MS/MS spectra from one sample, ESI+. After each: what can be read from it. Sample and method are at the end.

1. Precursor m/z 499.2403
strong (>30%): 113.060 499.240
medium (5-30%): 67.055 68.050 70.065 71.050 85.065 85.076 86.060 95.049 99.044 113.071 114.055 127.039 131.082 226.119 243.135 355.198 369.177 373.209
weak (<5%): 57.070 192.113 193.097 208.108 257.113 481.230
C22H35N4O9+; most likely C22H34N4O9 as [M+H]+. No structure assigned. Likely class: Carboxylic acids and derivatives. Retention time: 139 s.
Peak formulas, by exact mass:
- 499.240 C22H35N4O9+ (precursor)
- 369.177 C16H25N4O6+
- 226.119 C10H16N3O3+
- 208.108 C10H14N3O2+
- 131.082 C5H11N2O2+
- 127.039 C6H7O3+
- 114.055 C5H8NO2+
- 113.071 C5H9N2O+
- 113.060 C6H9O2+
- 99.044 C5H7O2+
- 95.049 C6H7O+
- 86.060 C4H8NO+
- 85.076 C4H9N2+
- 85.065 C5H9O+
- 71.050 C4H7O+
- 70.065 C4H8N+
- 68.050 C4H6N+
- 67.055 C5H7+

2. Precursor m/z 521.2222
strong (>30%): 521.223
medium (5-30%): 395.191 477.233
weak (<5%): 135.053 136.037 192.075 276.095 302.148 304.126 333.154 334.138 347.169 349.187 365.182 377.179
C22H34N4NaO9+; most likely C22H34N4O9 as [M+Na]+. No structure assigned. This ion alone may not settle the call. Retention time: 141 s.
Peak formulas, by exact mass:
- 521.223 C22H34N4NaO9+ (precursor)
- 477.233 C21H34N4NaO7+
- 135.053 C5H8N2NaO+

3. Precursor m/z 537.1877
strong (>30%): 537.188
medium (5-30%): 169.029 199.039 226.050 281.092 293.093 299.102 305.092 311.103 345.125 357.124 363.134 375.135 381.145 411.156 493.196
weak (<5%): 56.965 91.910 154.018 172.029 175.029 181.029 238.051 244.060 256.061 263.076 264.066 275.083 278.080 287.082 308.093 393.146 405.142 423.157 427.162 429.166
Losses from the precursor: CO2 to 493.196, C6H10O5 to 375.135, C6H12O6 to 357.124. No confident formula. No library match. Retention time: 142 s.

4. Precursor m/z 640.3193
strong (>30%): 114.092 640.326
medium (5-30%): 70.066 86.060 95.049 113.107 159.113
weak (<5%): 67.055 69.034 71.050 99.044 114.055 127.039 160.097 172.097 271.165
Low-mass fragments fit 113.107 C6H13N2+, 86.060 C4H8NO+, 70.066 C4H8N+. No confident formula. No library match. Retention time: 149 s.

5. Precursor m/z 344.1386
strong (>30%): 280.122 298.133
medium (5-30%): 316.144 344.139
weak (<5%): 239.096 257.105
Losses from the precursor: CO to 316.144, CH2O2 to 298.133. Formula candidates: C21H18N3O2+ (score 0.70, explains 91%); C12H26NO8S+ (score 0.14, explains 91%). If right, neutral C21H17N3O2, [M+H]+. Assuming C21H18N3O2+: main product ions: 316.144 C20H18N3O+, 298.133 C20H16N3+. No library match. Retention time: 153 s.

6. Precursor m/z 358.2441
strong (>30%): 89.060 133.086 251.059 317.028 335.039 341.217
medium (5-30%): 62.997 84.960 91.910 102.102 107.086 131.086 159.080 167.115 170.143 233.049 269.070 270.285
Ion formula C15H36NO8+; adduct and structure open. A better scan would help confirm this. Some main peaks are unassigned, so the spectrum may be mixed. Retention time: 156 s.

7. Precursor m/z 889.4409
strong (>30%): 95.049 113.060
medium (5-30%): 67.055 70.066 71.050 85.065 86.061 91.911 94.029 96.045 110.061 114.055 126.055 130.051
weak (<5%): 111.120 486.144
C39H65N6O17+; most likely C39H64N6O17 as [M+H]+. No structure assigned. Retention time: 157 s.
Peak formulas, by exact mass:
- 130.051 C5H8NO3+
- 126.055 C6H8NO2+
- 114.055 C5H8NO2+
- 113.060 C6H9O2+
- 110.061 C6H8NO+
- 96.045 C5H6NO+
- 95.049 C6H7O+
- 94.029 C5H4NO+
- 86.061 C4H8NO+
- 85.065 C5H9O+
- 71.050 C4H7O+
- 70.066 C4H8N+
- 67.055 C5H7+

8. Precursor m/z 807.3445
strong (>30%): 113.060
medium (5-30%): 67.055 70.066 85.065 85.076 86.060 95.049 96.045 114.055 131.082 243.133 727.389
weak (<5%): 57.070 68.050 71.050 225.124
C33H55N6O15S+; most likely C33H54N6O15S as [M+H]+. No structure assigned. Likely class: Carboxylic acids and derivatives. Retention time: 158 s.
Peak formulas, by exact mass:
- 727.389 C33H55N6O12+
- 131.082 C5H11N2O2+
- 114.055 C5H8NO2+
- 113.060 C6H9O2+
- 96.045 C5H6NO+
- 95.049 C6H7O+
- 86.060 C4H8NO+
- 85.076 C4H9N2+
- 85.065 C5H9O+
- 71.050 C4H7O+
- 70.066 C4H8N+
- 68.050 C4H6N+
- 67.055 C5H7+

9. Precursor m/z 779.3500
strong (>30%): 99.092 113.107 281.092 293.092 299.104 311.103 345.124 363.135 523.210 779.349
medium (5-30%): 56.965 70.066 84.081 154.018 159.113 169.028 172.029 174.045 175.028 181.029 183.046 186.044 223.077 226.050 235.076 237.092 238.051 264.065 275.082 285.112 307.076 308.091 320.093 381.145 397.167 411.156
Low-mass fragments fit 113.107 C6H13N2+, 99.092 C5H11N2+, 84.081 C5H10N+, 70.066 C4H8N+. Often a marker: 70.066 (proline immonium); isomers are possible. No confident formula. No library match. Retention time: 160 s.

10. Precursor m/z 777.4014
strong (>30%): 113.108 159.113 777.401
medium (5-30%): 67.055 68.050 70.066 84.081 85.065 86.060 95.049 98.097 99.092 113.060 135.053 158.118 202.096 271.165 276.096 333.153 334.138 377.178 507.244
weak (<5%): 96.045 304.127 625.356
Low-mass fragments fit 113.108 C6H13N2+, 99.092 C5H11N2+, 98.097 C6H12N+, 86.060 C4H8NO+, 84.081 C5H10N+, 70.066 C4H8N+, 68.050 C4H6N+, 67.055 C5H7+. Often a marker: 70.066 (proline immonium); isomers are possible. No confident formula. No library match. Retention time: 162 s.

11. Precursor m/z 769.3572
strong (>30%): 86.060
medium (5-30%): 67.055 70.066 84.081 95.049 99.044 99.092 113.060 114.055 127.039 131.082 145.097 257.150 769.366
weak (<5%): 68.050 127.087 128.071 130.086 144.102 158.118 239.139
Low-mass fragments fit 114.055 C5H8NO2+, 99.092 C5H11N2+, 86.060 C4H8NO+, 84.081 C5H10N+, 70.066 C4H8N+, 67.055 C5H7+. No confident formula. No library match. Retention time: 163 s.

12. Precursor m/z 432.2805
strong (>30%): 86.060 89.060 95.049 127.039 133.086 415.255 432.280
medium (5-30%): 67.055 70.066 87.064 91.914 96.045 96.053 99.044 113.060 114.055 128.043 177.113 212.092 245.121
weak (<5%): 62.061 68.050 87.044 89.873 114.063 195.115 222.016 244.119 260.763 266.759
Ion formula C18H42NO10+; adduct and structure open. A better scan would help confirm this. Retention time: 164 s.
Peak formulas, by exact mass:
- 432.280 C18H42NO10+ (precursor)
- 415.255 C18H39O10+
- 212.092 C10H14NO4+
- 195.115 C15H15+
- 177.113 C8H17O4+
- 133.086 C6H13O3+
- 127.039 C6H7O3+
- 113.060 C6H9O2+
- 99.044 C5H7O2+
- 95.049 C6H7O+
- 89.060 C4H9O2+
- 67.055 C5H7+

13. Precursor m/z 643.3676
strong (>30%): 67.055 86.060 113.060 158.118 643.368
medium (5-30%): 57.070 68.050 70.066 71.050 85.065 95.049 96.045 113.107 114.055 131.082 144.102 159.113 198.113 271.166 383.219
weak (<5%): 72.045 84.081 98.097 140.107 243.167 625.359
Low-mass fragments fit 114.055 C5H8NO2+, 113.107 C6H13N2+, 86.060 C4H8NO+, 70.066 C4H8N+, 68.050 C4H6N+, 67.055 C5H7+, 57.070 C4H9+. Formula candidates: C29H51N6O10+ (score 0.12, explains 100%). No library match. Retention time: 166 s.

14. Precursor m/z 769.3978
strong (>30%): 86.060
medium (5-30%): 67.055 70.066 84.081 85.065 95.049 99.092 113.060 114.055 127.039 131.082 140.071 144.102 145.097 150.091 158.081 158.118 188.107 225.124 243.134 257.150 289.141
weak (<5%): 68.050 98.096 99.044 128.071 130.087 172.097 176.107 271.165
Low-mass fragments fit 114.055 C5H8NO2+, 99.092 C5H11N2+, 86.060 C4H8NO+, 84.081 C5H10N+, 70.066 C4H8N+, 67.055 C5H7+. Often a marker: 84.081 (lysine or pipecolate immonium); isomers are possible. No confident formula. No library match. Retention time: 169 s.

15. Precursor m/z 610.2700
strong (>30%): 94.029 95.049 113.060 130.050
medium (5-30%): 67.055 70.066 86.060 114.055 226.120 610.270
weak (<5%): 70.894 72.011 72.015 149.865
Low-mass fragments fit 130.050 C5H8NO3+, 114.055 C5H8NO2+, 86.060 C4H8NO+, 70.066 C4H8N+, 67.055 C5H7+. Formula candidates: C26H44NO15+ (score 0.45, explains 85%). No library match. Retention time: 174 s.

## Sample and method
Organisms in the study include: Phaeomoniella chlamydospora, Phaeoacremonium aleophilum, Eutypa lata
Instrument: Q Exactive
Sample metadata: material: fungal culture extract
Title: Fungal Siderophores
Repository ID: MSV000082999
